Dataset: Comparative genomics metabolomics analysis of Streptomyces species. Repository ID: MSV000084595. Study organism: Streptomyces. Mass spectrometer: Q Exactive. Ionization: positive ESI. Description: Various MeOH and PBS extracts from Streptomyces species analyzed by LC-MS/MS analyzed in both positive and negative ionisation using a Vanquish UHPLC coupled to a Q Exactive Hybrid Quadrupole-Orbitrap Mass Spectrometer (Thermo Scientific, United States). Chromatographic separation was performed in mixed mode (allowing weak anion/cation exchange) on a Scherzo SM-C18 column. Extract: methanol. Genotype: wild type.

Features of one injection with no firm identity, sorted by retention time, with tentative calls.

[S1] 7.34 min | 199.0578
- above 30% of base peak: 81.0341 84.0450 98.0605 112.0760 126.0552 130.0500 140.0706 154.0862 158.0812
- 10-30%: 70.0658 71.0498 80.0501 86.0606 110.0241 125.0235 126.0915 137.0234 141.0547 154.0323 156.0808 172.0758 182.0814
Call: Small ions: 130.0500 C5H8NO3+, 126.0552 C6H8NO2+, 125.0235 C6H5O3+, 80.0501 C5H6N+.

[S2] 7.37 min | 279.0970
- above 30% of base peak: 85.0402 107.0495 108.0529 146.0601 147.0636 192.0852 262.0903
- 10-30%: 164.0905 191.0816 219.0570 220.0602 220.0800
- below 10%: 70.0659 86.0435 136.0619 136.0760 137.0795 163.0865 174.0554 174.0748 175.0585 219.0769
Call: Best ion formula, uncertain: C13H15N2O5+. A better scan would help confirm this.

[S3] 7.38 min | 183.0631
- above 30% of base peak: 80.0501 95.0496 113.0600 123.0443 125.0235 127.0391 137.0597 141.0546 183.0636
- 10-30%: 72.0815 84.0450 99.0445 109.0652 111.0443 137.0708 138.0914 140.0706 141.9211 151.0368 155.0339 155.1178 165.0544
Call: Neutral losses: CH4O to 151.0368. Small ions: 141.0546 C7H9O3+, 137.0708 C7H9N2O+, 127.0391 C6H7O3+, 125.0235 C6H5O3+, 113.0600 C6H9O2+, 111.0443 C6H7O2+, 99.0445 C5H7O2+, 80.0501 C5H6N+.

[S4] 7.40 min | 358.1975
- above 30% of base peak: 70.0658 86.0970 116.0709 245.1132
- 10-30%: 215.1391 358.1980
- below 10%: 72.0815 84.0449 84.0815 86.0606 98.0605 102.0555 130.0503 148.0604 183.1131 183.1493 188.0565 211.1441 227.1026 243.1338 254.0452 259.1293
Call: Tentatively Ile-Pro-Glu, CCC(C)C(N)C(=O)N1CCCC1C(=O)NC(CCC(=O)O)C(=O)O or a related isomer (C16H27N3O6, [M+H]+).
Ranked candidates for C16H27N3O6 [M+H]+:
- Ile-Pro-Glu, CCC(C)C(N)C(=O)N1CCCC1C(=O)NC(CCC(=O)O)C(=O)O, p=13%
- Leu-Pro-Glu, CC(C)CC(N)C(=O)N1CCCC1C(=O)NC(CCC(=O)O)C(=O)O, p=10%
- other, p=77%
Peak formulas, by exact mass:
- 70.0658: C4H8N+
- 72.0815: C4H10N+
- 84.0449: C4H6NO+
- 86.0606: C4H8NO+
- 86.0970: C5H12N+
- 116.0709: C5H10NO2+
- 148.0604: C5H10NO4+
- 183.1493: C10H19N2O+
- 211.1441: C11H19N2O2+
- 215.1391: C10H19N2O3+
- 243.1338: C11H19N2O4+
- 245.1132: C10H17N2O5+
- 358.1980: C16H28N3O6+ (precursor)

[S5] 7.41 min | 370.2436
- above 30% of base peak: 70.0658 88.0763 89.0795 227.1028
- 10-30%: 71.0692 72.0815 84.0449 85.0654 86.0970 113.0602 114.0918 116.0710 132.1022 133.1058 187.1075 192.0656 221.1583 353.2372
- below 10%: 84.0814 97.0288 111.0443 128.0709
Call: Small ions: 132.1022 C6H14NO2+, 128.0709 C6H10NO2+, 116.0710 C5H10NO2+, 114.0918 C6H12NO+, 113.0602 C6H9O2+, 111.0443 C6H7O2+, 97.0288 C5H5O2+, 88.0763 C4H10NO+, 86.0970 C5H12N+, 85.0654 C5H9O+, 84.0814 C5H10N+, 84.0449 C4H6NO+. Often a marker: 84.0449 (glutamate or glutamine fragment); isomers are possible.

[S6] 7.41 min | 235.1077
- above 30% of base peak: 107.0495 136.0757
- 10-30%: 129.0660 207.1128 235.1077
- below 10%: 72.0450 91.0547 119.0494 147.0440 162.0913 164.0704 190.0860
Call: Tentatively cyclo(L-Tyr-Ala), CC1NC(=O)C(Cc2ccc(O)cc2)NC1=O or a related isomer (C12H14N2O3, [M+H]+). Likely class: Carboxylic acids and derivatives.
Ranked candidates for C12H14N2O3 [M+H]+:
- cyclo(L-Tyr-Ala), CC1NC(=O)C(Cc2ccc(O)cc2)NC1=O, p=69%
- CC(O)C1=NC(Cc2ccc(O)cc2)C(=O)N1 (in silico), p=3%
- other, p=28%
Peak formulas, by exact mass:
- 91.0547: C7H7+
- 107.0495: C7H7O+
- 119.0494: C8H7O+
- 129.0660: C5H9N2O2+
- 136.0757: C8H10NO+ (C4H5NO2 lost)
- 162.0913: C10H12NO+ (C2H3NO2 lost)
- 207.1128: C11H15N2O2+ (CO lost)
- 235.1077: C12H15N2O3+ (precursor)

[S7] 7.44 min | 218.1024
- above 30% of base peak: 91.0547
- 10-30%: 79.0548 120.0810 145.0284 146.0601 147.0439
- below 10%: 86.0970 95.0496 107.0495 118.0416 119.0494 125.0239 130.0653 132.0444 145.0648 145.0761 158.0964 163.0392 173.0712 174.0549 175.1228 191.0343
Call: Best ion formula, uncertain: C9H16NO5+. Another ion of the same compound would help confirm this.
Peak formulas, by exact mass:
- 79.0548: C6H7+
- 91.0547: C7H7+
- 95.0496: C6H7O+
- 107.0495: C7H7O+
- 119.0494: C8H7O+ (CH9NO4 lost)
- 120.0810: C8H10N+ (CH6O5 lost)
- 125.0239: C6H5O3+ (C3H11NO2 lost)
- 146.0601: C9H8NO+ (H8O4 lost)
- 147.0439: C9H7O2+ (H9NO3 lost)

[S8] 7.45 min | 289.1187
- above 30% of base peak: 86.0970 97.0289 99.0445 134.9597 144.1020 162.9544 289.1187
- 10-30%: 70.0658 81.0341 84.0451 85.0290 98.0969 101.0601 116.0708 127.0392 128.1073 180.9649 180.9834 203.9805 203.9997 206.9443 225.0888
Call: Small ions: 127.0392 C6H7O3+, 116.0708 C5H10NO2+, 101.0601 C5H9O2+, 99.0445 C5H7O2+, 98.0969 C6H12N+, 97.0289 C5H5O2+, 86.0970 C5H12N+, 85.0290 C4H5O2+, 84.0451 C4H6NO+, 81.0341 C5H5O+. Often a marker: 86.0970 (leucine or isoleucine immonium), 84.0451 (glutamate or glutamine fragment); isomers are possible.
